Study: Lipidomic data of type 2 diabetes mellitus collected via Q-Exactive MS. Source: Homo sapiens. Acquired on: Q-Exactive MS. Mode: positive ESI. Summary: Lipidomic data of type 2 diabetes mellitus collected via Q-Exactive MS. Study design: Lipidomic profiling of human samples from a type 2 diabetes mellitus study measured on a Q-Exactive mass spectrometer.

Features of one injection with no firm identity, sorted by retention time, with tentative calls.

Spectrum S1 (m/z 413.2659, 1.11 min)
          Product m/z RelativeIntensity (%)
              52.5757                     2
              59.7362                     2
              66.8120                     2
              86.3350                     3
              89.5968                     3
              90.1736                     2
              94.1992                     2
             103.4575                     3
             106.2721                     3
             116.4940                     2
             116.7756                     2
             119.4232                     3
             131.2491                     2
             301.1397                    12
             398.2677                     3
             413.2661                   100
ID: The ion is C24H38NaO4+. This scan alone may not settle the call.

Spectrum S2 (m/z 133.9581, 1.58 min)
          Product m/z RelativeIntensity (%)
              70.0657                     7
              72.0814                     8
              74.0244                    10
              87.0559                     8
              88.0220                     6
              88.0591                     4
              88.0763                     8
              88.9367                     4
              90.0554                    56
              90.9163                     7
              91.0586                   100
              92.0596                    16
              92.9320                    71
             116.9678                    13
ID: Not annotated.

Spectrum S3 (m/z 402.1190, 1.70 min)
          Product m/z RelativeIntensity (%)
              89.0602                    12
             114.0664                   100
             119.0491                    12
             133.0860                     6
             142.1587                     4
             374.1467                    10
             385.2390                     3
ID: Low-mass fragments fit 133.0860 C6H13O3+, 114.0664 C4H8N3O+, 89.0602 C4H9O2+. Candidate ion formulas, none certain: C21H16N5O4+ (score 0.21, explains 69%).

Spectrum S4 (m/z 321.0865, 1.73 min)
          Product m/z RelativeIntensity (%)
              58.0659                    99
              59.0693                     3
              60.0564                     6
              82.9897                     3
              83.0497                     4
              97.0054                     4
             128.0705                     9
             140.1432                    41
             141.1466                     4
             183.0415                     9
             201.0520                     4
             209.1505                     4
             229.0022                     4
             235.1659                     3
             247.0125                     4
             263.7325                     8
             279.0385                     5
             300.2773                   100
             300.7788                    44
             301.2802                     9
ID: Low-mass fragments fit 128.0705 C6H10NO2+.

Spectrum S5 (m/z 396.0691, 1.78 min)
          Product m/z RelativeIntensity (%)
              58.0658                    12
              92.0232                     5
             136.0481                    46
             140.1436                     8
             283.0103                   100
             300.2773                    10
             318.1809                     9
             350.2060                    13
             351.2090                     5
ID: Low-mass fragments fit 140.1436 C9H18N+, 58.0658 C3H8N+.

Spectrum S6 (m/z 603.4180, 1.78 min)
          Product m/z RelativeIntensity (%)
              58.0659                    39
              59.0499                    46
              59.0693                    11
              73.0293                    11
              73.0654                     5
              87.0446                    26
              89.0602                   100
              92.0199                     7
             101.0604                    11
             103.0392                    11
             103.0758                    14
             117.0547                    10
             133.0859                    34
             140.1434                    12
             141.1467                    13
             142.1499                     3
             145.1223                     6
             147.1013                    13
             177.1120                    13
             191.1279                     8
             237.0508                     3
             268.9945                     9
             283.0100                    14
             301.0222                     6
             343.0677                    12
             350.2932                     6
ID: Low-mass fragments fit 145.1223 C8H17O2+, 140.1434 C9H18N+, 133.0859 C6H13O3+, 117.0547 C5H9O3+, 103.0758 C5H11O2+, 103.0392 C4H7O3+, 101.0604 C5H9O2+, 89.0602 C4H9O2+, 87.0446 C4H7O2+, 73.0654 C4H9O+. Possible markers: 133.0859 (polyethylene glycol unit), 89.0602 (polyethylene glycol unit).

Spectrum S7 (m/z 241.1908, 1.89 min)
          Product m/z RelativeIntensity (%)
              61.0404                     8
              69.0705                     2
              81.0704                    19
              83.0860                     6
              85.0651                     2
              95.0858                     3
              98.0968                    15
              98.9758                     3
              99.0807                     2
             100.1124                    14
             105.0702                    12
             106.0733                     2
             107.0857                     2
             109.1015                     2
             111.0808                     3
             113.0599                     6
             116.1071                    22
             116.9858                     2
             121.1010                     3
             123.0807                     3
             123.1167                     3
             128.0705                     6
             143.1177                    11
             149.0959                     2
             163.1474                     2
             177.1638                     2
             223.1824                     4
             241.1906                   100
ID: Likely formula C13H24N2O2 ([M+H]+, ion C13H25N2O2+).
Annotated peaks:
  m/z 241.1906 precursor
  m/z 149.0959 C10H13O+ (C3H12N2O lost)
  m/z 143.1177 C7H15N2O+ (C6H10O lost)
  m/z 128.0705 C6H10NO2+
  m/z 123.1167 C9H15+
  m/z 123.0807 C8H11O+
  m/z 121.1010 C9H13+
  m/z 116.1071 C6H14NO+
  m/z 113.0599 C6H9O2+
  m/z 111.0808 C7H11O+
  m/z 109.1015 C8H13+
  m/z 107.0857 C8H11+
  m/z 105.0702 C8H9+
  m/z 100.1124 C6H14N+
  m/z 99.0807 C6H11O+
  m/z 98.0968 C6H12N+
  m/z 95.0858 C7H11+
  m/z 85.0651 C5H9O+
  m/z 83.0860 C6H11+
  m/z 81.0704 C6H9+
  m/z 69.0705 C5H9+
Candidates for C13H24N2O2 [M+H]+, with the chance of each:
  0.17 1-cyclohexyl-3-(4-hydroxycyclohexyl)urea, O=C(NC1CCCCC1)NC1CCC(O)CC1
  0.83 none of these

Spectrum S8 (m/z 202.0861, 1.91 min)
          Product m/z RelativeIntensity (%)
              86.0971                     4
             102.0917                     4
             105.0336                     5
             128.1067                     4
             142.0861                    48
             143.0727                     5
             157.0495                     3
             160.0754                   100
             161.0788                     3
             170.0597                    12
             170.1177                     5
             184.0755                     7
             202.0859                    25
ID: Best ion formula, uncertain: C12H12NO2+.
Annotated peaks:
  m/z 202.0859 precursor
  m/z 184.0755 C12H10NO+ (H2O lost)
  m/z 170.0597 C11H8NO+ (CH4O lost)
  m/z 160.0754 C10H10NO+ (C2H2O lost)
  m/z 105.0336 C7H5O+ (C5H7NO lost)

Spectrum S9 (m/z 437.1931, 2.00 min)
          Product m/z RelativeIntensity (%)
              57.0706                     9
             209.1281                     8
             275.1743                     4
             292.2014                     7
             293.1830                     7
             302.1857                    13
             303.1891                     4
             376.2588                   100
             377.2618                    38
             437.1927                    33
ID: Best ion formula, uncertain: C24H30NaO6+. Another ion of the same compound would help confirm this. Some main peaks are unassigned, so the spectrum may be mixed.

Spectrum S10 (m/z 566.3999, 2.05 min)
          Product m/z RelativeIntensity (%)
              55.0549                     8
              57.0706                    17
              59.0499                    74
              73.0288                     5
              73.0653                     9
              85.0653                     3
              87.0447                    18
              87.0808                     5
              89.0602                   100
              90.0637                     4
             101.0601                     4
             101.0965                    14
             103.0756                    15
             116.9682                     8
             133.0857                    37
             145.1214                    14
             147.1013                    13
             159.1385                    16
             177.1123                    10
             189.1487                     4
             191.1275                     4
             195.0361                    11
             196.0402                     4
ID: Low-mass fragments fit 159.1385 C9H19O2+, 103.0756 C5H11O2+, 101.0965 C6H13O+, 89.0602 C4H9O2+, 87.0447 C4H7O2+, 73.0653 C4H9O+, 57.0706 C4H9+, 55.0549 C4H7+. Possible markers: 89.0602 (polyethylene glycol unit).

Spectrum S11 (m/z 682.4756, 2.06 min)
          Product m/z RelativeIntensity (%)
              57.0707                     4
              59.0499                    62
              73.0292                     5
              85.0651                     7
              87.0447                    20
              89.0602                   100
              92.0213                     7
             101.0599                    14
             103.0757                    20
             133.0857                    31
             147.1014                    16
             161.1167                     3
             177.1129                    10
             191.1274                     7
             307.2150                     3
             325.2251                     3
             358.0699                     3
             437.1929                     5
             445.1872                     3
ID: Low-mass fragments fit 147.1014 C7H15O3+, 103.0757 C5H11O2+, 101.0599 C5H9O2+, 89.0602 C4H9O2+, 87.0447 C4H7O2+, 85.0651 C5H9O+. Possible markers: 89.0602 (polyethylene glycol unit).

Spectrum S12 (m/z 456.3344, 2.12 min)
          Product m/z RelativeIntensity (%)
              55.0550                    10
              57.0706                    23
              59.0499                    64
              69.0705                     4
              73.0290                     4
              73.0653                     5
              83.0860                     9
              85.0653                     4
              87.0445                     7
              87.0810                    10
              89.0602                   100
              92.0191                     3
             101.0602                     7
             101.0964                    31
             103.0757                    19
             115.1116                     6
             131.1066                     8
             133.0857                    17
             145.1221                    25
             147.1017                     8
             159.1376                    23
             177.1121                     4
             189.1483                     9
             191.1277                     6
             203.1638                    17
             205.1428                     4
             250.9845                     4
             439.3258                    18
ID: Low-mass fragments fit 147.1017 C7H15O3+, 131.1066 C7H15O2+, 115.1116 C7H15O+, 103.0757 C5H11O2+, 101.0964 C6H13O+, 101.0602 C5H9O2+, 89.0602 C4H9O2+, 87.0810 C5H11O+, 87.0445 C4H7O2+, 83.0860 C6H11+. Possible markers: 89.0602 (polyethylene glycol unit).

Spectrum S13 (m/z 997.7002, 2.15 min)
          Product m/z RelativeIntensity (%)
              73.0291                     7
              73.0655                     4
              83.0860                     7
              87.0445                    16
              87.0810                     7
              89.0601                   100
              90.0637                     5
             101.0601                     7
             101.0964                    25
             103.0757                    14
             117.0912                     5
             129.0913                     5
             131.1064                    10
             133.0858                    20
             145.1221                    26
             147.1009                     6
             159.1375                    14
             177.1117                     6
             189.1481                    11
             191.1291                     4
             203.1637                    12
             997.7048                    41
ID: Low-mass fragments fit 133.0858 C6H13O3+, 117.0912 C6H13O2+, 103.0757 C5H11O2+, 101.0964 C6H13O+, 101.0601 C5H9O2+, 89.0601 C4H9O2+, 87.0810 C5H11O+, 87.0445 C4H7O2+, 83.0860 C6H11+, 73.0291 C3H5O2+. Possible markers: 133.0858 (polyethylene glycol unit), 89.0601 (polyethylene glycol unit).

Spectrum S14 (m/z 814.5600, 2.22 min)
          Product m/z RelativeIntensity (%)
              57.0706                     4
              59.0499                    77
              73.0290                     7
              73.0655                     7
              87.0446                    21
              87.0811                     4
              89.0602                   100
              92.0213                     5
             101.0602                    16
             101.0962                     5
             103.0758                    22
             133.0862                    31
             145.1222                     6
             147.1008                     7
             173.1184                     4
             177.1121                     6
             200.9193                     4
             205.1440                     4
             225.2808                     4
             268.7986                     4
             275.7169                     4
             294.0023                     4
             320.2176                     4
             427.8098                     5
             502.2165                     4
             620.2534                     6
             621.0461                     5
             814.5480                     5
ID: Low-mass fragments fit 145.1222 C8H17O2+, 133.0862 C6H13O3+, 103.0758 C5H11O2+, 101.0962 C6H13O+, 101.0602 C5H9O2+, 89.0602 C4H9O2+, 87.0446 C4H7O2+, 73.0655 C4H9O+, 73.0290 C3H5O2+. Possible markers: 133.0862 (polyethylene glycol unit), 89.0602 (polyethylene glycol unit).

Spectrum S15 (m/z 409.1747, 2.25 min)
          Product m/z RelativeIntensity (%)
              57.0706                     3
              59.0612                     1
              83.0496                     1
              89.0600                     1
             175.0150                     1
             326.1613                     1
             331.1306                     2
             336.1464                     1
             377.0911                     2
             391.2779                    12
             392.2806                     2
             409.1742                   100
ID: Low-mass fragments fit 83.0496 C5H7O+, 57.0706 C4H9+.

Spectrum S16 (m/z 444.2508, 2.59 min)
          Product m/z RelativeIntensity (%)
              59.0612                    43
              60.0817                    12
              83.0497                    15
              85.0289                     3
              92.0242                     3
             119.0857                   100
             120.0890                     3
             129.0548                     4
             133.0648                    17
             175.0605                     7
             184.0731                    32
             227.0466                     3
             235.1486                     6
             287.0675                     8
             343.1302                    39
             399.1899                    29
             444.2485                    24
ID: Low-mass fragments fit 119.0857 C9H11+, 83.0497 C5H7O+.

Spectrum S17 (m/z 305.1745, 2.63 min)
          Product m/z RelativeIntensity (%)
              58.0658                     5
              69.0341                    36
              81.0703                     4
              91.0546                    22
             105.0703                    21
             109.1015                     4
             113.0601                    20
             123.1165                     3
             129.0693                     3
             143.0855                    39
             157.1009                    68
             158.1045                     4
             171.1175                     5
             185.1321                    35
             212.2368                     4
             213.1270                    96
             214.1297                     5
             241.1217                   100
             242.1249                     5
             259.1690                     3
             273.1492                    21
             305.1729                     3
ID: The ion is C18H25O4+.
Annotated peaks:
  m/z 305.1729 precursor
  m/z 273.1492 C17H21O3+ (CH4O lost)
  m/z 213.1270 C15H17O+ (C3H8O3 lost)
  m/z 185.1321 C14H17+
  m/z 171.1175 C13H15+
  m/z 157.1009 C12H13+
  m/z 143.0855 C11H11+
  m/z 113.0601 C6H9O2+
  m/z 105.0703 C8H9+
  m/z 91.0546 C7H7+
  m/z 81.0703 C6H9+
  m/z 69.0341 C4H5O+

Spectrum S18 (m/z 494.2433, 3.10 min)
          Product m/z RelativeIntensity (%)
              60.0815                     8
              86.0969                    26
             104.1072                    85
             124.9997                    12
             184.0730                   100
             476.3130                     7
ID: Low-mass fragments fit 104.1072 C5H14NO+, 86.0969 C5H12N+. Possible markers: 104.1072 (choline).

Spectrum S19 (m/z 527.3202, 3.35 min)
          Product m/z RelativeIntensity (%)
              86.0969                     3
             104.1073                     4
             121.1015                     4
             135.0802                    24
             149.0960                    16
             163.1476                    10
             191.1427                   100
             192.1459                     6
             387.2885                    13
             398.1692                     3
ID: Low-mass fragments fit 149.0960 C10H13O+. Candidate ion formulas, none certain: C27H44N4NaO5+ (score 0.10, explains 83%).
